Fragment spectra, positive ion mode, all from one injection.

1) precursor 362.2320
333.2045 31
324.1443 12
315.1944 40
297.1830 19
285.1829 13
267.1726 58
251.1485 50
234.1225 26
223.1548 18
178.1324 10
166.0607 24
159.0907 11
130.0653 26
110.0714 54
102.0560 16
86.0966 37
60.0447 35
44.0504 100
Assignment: Small ions: 130.0653 C9H8N+, 110.0714 C5H8N3+, 86.0966 C5H12N+, 60.0447 C2H6NO+. Possible markers: 130.0653 (indole methylene), 110.0714 (histidine immonium), 86.0966 (leucine or isoleucine immonium).

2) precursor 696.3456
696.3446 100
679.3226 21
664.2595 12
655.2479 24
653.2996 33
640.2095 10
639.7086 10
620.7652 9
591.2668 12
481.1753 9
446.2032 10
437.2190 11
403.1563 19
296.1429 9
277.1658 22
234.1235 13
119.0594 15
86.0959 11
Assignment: Small ions: 86.0959 C5H12N+. Possible markers: 86.0959 (leucine or isoleucine immonium).

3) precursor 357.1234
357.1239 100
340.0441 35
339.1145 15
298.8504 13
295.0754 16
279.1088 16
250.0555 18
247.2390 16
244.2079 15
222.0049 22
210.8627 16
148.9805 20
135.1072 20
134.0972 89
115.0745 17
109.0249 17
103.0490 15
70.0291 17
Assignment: Small ions: 70.0291 C3H4NO+.

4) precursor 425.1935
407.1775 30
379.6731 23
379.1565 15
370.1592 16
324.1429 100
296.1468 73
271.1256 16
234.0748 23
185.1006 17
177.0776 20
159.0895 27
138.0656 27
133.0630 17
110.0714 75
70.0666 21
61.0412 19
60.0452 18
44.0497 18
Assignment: Likely formula C21H24N6O4 ([M+H]+, ion C21H25N6O4+). Estimated probability 0.78.
Structure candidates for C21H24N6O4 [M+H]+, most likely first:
  CC=C(NC(=O)C(Cc1cnc[nH]1)NC(=O)C(N)Cc1c[nH]c2ccccc12)C(=O)O (in silico) (11%)
  something else (89%)
Annotated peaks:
  296.1468 = C13H20N4O4+•
  177.0776 = C8H9N4O+
  138.0656 = C6H8N3O+
  133.0630 = C7H7N3+•
  110.0714 = C5H8N3+
  60.0452 = C2H6NO+
  44.0497 = C2H6N+

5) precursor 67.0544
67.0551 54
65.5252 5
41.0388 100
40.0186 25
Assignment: Best ion formula, uncertain: C5H7+. Estimated probability 0.89.
Annotated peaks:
  41.0388 = C3H5+ loss of C2H2

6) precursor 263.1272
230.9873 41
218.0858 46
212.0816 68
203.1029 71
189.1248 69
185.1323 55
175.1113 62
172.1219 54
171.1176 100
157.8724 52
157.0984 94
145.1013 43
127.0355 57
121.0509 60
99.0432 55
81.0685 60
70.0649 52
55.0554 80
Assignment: Small ions: 145.1013 C11H13+, 121.0509 C5H5N4+, 70.0649 C4H8N+. Possible markers: 70.0649 (proline immonium).

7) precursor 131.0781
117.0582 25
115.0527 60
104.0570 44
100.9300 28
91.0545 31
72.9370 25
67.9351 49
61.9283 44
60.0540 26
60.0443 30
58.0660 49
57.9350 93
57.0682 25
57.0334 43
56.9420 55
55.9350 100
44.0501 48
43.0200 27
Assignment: Unknown.

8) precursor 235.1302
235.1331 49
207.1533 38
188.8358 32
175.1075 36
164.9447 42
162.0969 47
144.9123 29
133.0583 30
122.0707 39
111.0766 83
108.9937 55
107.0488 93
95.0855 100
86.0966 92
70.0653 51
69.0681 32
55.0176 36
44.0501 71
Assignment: Small ions: 122.0707 C6H8N3+, 95.0855 C7H11+, 86.0966 C5H12N+, 70.0653 C4H8N+, 55.0176 C3H3O+. Possible markers: 86.0966 (leucine or isoleucine immonium), 70.0653 (proline immonium).

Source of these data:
Organism or sample type: Homo sapiens
Mass spectrometer: 6545 Q-TOF LC/MS
Title: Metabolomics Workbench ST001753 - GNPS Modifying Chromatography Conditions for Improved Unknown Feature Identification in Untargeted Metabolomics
Tags: GNPS
Repository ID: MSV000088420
